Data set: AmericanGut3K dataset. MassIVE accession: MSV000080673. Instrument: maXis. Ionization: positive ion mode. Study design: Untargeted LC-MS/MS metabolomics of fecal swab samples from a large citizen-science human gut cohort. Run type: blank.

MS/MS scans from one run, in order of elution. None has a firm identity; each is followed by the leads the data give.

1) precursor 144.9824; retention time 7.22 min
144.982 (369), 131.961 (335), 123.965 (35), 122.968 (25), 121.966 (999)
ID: Reads as inorganic or metal-containing ion.

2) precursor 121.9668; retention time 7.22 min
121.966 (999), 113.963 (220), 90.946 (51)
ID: Reads as inorganic or metal-containing ion. This scan alone may not settle the call.

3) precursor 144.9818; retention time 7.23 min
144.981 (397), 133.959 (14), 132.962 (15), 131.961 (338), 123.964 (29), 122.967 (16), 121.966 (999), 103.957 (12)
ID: Reads as inorganic or metal-containing ion.

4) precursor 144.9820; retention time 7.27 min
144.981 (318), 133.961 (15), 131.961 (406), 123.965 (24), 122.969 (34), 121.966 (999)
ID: Reads as inorganic or metal-containing ion.

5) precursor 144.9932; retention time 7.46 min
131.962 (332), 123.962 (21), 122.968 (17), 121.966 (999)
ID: Reads as inorganic or metal-containing ion.

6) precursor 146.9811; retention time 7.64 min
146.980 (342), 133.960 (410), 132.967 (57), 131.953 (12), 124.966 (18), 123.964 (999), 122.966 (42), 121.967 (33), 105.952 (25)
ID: Reads as inorganic or metal-containing ion.

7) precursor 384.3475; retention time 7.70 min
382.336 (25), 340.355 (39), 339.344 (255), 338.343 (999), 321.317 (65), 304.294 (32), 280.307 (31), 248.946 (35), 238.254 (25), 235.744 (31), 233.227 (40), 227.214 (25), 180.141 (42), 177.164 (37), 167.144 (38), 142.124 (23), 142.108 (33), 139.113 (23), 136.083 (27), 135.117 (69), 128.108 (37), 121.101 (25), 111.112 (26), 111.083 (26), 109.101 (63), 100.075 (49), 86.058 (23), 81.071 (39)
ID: Ion formula C23H46NO3+; adduct and structure open. This scan alone may not settle the call.

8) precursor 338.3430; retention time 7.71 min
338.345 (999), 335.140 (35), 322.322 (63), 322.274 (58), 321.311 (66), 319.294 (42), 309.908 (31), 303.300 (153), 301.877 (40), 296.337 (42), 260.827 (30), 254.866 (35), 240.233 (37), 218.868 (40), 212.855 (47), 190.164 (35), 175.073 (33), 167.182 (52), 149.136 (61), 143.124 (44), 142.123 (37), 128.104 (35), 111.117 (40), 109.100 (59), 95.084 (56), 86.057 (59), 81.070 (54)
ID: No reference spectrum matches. No confident formula.

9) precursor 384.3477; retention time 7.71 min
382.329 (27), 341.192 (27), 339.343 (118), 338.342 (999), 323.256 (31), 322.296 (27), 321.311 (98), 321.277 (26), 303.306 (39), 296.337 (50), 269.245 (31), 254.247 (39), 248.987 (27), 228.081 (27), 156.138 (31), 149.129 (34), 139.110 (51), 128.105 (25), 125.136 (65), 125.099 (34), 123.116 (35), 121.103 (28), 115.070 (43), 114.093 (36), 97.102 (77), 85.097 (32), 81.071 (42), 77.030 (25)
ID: C23H46NO3+; most likely C23H45NO3 as [M+H]+. No structure assigned.
Peak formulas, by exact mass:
- 81.071: C6H9+
- 338.342: C22H44NO+

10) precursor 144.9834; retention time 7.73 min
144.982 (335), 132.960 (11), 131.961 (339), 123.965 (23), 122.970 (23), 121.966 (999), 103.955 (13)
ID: Reads as inorganic or metal-containing ion.

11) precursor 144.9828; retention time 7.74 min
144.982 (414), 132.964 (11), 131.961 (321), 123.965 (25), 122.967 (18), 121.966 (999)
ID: Reads as inorganic or metal-containing ion.

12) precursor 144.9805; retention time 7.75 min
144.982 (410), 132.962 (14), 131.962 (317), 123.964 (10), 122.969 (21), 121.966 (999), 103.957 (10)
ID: Reads as inorganic or metal-containing ion.

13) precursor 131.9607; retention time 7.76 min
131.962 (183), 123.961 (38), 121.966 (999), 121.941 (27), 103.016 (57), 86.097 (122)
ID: Reads as inorganic or metal-containing ion.

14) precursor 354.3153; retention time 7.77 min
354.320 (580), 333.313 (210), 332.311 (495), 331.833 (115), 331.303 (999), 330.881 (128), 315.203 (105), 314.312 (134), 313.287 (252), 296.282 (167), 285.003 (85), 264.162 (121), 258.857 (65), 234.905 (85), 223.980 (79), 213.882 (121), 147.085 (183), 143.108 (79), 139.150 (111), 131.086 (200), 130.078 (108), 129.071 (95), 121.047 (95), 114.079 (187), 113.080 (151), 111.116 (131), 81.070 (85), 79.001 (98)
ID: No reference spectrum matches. No confident formula.

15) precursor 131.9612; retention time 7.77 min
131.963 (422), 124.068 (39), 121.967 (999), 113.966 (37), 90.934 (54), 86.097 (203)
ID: Reads as inorganic or metal-containing ion. This scan alone may not settle the call.

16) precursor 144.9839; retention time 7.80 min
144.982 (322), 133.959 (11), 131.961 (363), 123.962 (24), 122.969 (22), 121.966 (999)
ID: Probably not a sample metabolite as such: chromium adduct ion, CrC2H7NO3+. This scan alone may not settle the call.

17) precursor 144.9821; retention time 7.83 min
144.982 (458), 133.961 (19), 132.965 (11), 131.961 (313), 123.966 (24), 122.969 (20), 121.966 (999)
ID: Reads as inorganic or metal-containing ion.

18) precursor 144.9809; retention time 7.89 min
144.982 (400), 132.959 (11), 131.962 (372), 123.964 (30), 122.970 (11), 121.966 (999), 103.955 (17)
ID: Reads as inorganic or metal-containing ion.

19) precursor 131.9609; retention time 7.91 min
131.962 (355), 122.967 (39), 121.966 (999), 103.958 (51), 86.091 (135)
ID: Reads as inorganic or metal-containing ion.
